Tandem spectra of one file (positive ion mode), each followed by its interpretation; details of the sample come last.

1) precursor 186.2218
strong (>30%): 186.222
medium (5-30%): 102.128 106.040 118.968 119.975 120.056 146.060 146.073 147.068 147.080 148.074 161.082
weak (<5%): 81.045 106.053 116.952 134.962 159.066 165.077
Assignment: Ion formula probably C12H28N+. Possibly formed in the source. tR 640 s.

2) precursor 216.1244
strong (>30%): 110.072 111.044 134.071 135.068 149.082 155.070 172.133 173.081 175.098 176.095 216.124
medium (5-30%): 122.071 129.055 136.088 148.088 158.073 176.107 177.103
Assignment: Ion formula probably C11H14N5+. Another ion of the same compound would help confirm this. tR 645 s.
Peaks:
  m/z 110.072 C5H8N3+
  m/z 122.071 C6H8N3+
  m/z 134.071 C7H8N3+
  m/z 135.068 C6H7N4+
  m/z 136.088 C7H10N3+
  m/z 148.088 C8H10N3+
  m/z 149.082 C7H9N4+
  m/z 158.073 C9H8N3+
  m/z 175.098 C9H11N4+
  m/z 176.095 C8H10N5+
  m/z 216.124 precursor

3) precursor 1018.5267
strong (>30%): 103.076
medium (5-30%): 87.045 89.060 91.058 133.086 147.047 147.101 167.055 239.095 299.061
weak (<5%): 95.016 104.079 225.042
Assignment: Fragments with one fitting formula: 89.060 C4H9O2+, 87.045 C4H7O2+. tR 579 s.

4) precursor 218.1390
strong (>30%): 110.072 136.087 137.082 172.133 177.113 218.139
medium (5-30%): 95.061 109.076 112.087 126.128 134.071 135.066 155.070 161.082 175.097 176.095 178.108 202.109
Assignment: Ion formula probably C10H20NO4+. tR 645 s.
Peaks:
  m/z 126.128 C8H16N+
  m/z 135.066 C5H11O4+
  m/z 137.082 C5H13O4+
  m/z 161.082 C7H13O4+
  m/z 172.133 C9H18NO2+
  m/z 175.097 C8H15O4+
  m/z 177.113 C8H17O4+
  m/z 178.108 C7H16NO4+
  m/z 202.109 C9H16NO4+
  m/z 218.139 precursor

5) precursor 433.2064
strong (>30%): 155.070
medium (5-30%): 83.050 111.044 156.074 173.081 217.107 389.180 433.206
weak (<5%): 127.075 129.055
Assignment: Tentatively 1,4,7,14,17,20-hexaoxacyclohexacosane-8,13,21,26-tetrone, O=C1CCCCC(=O)OCCOCCOC(=O)CCCCC(=O)OCCOCCO1 (C20H32O10, [M+H]+). tR 623 s.
Peaks:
  m/z 83.050 C5H7O+
  m/z 111.044 C6H7O2+
  m/z 127.075 C7H11O2+
  m/z 129.055 C6H9O3+
  m/z 217.107 C10H17O5+
  m/z 389.180 C18H29O9+
  m/z 433.206 precursor
Ranked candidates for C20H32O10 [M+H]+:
  1,4,7,14,17,20-hexaoxacyclohexacosane-8,13,21,26-tetrone, O=C1CCCCC(=O)OCCOCCOC(=O)CCCCC(=O)OCCOCCO1: 0.67
  not listed: 0.33

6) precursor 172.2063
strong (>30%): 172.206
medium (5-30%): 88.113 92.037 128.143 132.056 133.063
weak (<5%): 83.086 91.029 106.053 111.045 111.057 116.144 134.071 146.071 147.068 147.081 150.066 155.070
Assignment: Ion formula probably C11H26N+. The call may need more than this one scan. tR 625 s.

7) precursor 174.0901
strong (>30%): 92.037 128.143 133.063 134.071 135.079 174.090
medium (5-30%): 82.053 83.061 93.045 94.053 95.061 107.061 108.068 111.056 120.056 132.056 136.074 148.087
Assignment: Ranked ion formulas (unconfirmed): C11H12NO+, score 0.72. Top candidate: [M+H]+ of C11H11NO. Under C11H12NO+: assigned ions: 135.079 C9H11O+, 133.063 C9H9O+. tR 634 s.

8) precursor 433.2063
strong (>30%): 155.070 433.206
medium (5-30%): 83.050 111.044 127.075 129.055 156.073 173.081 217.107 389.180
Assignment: Tentatively 1,4,7,14,17,20-hexaoxacyclohexacosane-8,13,21,26-tetrone, O=C1CCCCC(=O)OCCOCCOC(=O)CCCCC(=O)OCCOCCO1 (C20H32O10, [M+H]+). tR 557 s.
Peaks:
  m/z 83.050 C5H7O+
  m/z 111.044 C6H7O2+
  m/z 127.075 C7H11O2+
  m/z 129.055 C6H9O3+
  m/z 217.107 C10H17O5+
  m/z 389.180 C18H29O9+
  m/z 433.206 precursor
Ranked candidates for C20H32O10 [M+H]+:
  1,4,7,14,17,20-hexaoxacyclohexacosane-8,13,21,26-tetrone, O=C1CCCCC(=O)OCCOCCOC(=O)CCCCC(=O)OCCOCCO1: 0.67
  not listed: 0.33

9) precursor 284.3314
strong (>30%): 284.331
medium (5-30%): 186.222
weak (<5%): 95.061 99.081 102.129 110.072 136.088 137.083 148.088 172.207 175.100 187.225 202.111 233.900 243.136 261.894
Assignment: Ion formula probably C19H42N+. This scan alone may not settle the call. tR 638 s.
Peaks:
  m/z 102.129 C6H16N+
  m/z 172.207 C11H26N+
  m/z 186.222 C12H28N+
  m/z 284.331 precursor

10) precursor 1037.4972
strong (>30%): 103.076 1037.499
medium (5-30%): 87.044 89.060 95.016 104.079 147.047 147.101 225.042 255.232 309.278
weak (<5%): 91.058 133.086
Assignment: Fragments with one fitting formula: 89.060 C4H9O2+, 87.044 C4H7O2+. tR 568 s.

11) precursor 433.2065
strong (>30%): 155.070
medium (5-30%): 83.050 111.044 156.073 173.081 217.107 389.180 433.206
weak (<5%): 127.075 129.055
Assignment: Tentatively 1,4,7,14,17,20-hexaoxacyclohexacosane-8,13,21,26-tetrone, O=C1CCCCC(=O)OCCOCCOC(=O)CCCCC(=O)OCCOCCO1 (C20H32O10, [M+H]+). Class: Carboxylic acids and derivatives. tR 599 s.
Peaks:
  m/z 83.050 C5H7O+
  m/z 111.044 C6H7O2+
  m/z 127.075 C7H11O2+
  m/z 129.055 C6H9O3+
  m/z 217.107 C10H17O5+
  m/z 389.180 C18H29O9+
  m/z 433.206 precursor
Ranked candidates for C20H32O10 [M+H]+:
  1,4,7,14,17,20-hexaoxacyclohexacosane-8,13,21,26-tetrone, O=C1CCCCC(=O)OCCOCCOC(=O)CCCCC(=O)OCCOCCO1: 0.67
  not listed: 0.33

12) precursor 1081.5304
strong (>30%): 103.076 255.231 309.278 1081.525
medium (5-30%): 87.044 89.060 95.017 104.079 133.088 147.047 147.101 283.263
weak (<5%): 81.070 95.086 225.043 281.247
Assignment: Fragments with one fitting formula: 89.060 C4H9O2+, 87.044 C4H7O2+. tR 564 s.

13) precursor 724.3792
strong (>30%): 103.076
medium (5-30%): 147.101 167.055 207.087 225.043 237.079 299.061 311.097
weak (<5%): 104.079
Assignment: Ranked ion formulas (unconfirmed): C30H62NO16S+, score 0.47. tR 558 s.

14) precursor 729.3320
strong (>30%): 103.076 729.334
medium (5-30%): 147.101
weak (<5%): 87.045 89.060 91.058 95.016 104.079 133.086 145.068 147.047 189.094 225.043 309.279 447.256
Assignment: Fragments with one fitting formula: 89.060 C4H9O2+. tR 559 s.

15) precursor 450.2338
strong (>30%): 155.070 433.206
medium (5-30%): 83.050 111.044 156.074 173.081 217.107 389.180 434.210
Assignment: Likely 1,4,7,14,17,20-hexaoxacyclohexacosane-8,13,21,26-tetrone, O=C1CCCCC(=O)OCCOCCOC(=O)CCCCC(=O)OCCOCCO1 (C20H32O10, [M+NH4]+). tR 615 s.
Peaks:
  m/z 83.050 C5H7O+
  m/z 111.044 C6H7O2+
  m/z 217.107 C10H17O5+
  m/z 389.180 C18H29O9+
  m/z 433.206 C20H33O10+
Ranked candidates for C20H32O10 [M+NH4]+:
  1,4,7,14,17,20-hexaoxacyclohexacosane-8,13,21,26-tetrone, O=C1CCCCC(=O)OCCOCCOC(=O)CCCCC(=O)OCCOCCO1: 0.74
  not listed: 0.26

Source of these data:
Organism or sample type: Homo sapiens
MS platform: Q Exactive
Study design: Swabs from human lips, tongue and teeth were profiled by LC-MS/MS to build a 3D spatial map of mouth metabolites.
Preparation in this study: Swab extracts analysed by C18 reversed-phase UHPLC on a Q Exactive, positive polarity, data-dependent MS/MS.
Material: mouth swab
Method: C18 RP-UHPLC, Q Exactive, positive mode
Study: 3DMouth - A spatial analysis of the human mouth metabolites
